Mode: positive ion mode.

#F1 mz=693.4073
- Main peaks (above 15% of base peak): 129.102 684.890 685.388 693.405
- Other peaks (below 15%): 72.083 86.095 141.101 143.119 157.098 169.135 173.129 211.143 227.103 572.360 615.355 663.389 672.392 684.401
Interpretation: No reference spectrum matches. No formula scored well. By mass alone: 129.102 C6H13N2O+. Elutes at 245 s.

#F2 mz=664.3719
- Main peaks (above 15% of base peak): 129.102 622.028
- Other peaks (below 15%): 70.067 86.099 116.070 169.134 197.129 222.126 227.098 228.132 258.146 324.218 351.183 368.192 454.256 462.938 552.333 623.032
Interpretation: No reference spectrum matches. No formula scored well. By mass alone: 129.102 C6H13N2O+, 116.070 C5H10NO2+. Elutes at 245 s.

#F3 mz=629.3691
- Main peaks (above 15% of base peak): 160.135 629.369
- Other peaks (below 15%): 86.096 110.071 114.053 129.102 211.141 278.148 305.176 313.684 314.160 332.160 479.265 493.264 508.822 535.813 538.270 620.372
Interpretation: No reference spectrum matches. No formula scored well. By mass alone: 129.102 C6H13N2O+, 110.071 C5H8N3+. Commonly read as 110.071 (histidine immonium), though other structures fit. Elutes at 295 s.

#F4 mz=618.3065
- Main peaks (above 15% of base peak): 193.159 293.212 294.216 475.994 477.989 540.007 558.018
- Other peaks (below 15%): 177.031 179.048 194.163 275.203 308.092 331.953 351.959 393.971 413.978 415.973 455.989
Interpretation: Ion C28H48N3O10S+, likely [M+H]+ of C28H47N3O10S; structure open. Elutes at 308 s.

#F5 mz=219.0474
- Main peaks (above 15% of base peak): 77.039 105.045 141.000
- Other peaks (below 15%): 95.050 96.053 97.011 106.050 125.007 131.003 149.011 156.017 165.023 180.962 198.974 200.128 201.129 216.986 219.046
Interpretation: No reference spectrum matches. No formula scored well. Losses from the precursor: C6H6 to 141.000. By mass alone: 95.050 C6H7O+, 77.039 C6H5+. Elutes at 327 s.

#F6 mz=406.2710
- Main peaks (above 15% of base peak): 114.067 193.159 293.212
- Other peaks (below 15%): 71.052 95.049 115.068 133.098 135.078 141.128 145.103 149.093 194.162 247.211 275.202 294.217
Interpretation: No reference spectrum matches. Tentative formulas, best first: C22H36N3O4+, score 0.78. If right, neutral C22H35N3O4, [M+H]+. If C22H36N3O4+: main product ions: 293.212 C18H29O3+, 275.202 C18H27O2+, 193.159 C13H21O+, 141.128 C9H17O+, 133.098 C5H13N2O2+, 114.067 C4H8N3O+, 95.049 C6H7O+. Elutes at 338 s.

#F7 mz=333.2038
- Main peaks (above 15% of base peak): 105.033 [C7H5O+] 149.060 [C9H9O2+] 333.203 [C18H30NaO4+ (precursor)]
- Other peaks (below 15%): 150.068 238.983
Interpretation: Ion formula probably C18H30NaO4+. A better scan would help confirm this. Estimated probability 0.69. Elutes at 350 s.
Ranked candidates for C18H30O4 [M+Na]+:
  CCCC1OC2OC3(C)CCC4C(C)CCC(C1C)C24OO3, p=10%
  CC(=O)OCC1C(OC(C)=O)CCC2C(C)(C)CCCC12C, p=4%
  other, p=86%

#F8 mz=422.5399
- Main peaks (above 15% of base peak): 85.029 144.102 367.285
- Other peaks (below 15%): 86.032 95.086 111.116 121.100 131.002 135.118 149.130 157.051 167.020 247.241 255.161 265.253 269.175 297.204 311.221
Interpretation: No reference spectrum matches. No formula scored well. By mass alone: 144.102 C7H14NO2+, 85.029 C4H5O2+. Elutes at 453 s.

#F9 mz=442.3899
- Main peaks (above 15% of base peak): 85.029 [C4H5O2+] 383.312 442.390 [C26H52NO4+ (precursor)]
- Other peaks (below 15%): 85.012 144.102 [C7H14NO2+] 337.211 384.321
Interpretation: A weak lead: CAR 19:0, C26H51NO4, [M+H]+. A better scan would help confirm this. Estimated probability 0.60. Elutes at 496 s.

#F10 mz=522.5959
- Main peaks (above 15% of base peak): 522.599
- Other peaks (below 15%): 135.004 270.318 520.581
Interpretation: Ion formula C36H76N+; adduct and structure open. A better scan would help confirm this. Elutes at 782 s.

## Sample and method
Source given for the study: food metagenome
MS platform: maXis
Sample: setting: solid material, frozen; material: Lamb_shoulder_chop_cooked_NS_as_to_fat_eaten; extract: ethanol-water (19:1); method: C18 reverse phase UHPLC, ESI positive, Bruker maXis impact HD
Project: GFOP - Food - Beverage - Data set 1
Tags: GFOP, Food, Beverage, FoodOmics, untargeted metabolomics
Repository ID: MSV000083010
